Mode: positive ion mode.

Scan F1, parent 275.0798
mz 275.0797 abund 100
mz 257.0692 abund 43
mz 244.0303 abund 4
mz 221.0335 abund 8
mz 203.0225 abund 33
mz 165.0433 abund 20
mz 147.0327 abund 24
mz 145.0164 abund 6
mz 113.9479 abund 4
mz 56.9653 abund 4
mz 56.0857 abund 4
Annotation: Likely calcium adduct ion: CaC10H19O6+. Confidence 0.74. It comes off at 2.7 min.

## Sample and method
Organism or sample type: Homo sapiens
Acquired on: Q Exactive
Study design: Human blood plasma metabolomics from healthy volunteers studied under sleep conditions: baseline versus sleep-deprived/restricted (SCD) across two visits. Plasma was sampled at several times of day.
Sample metadata: sampling clock time: 17:20; time: Visit1; clinical group: sleep deprivation; extract: methanol-water (4:1); method: C18 positive mode Q Exactive; material: blood plasma
Title: ONR Primary - Human-Plasma
Accession: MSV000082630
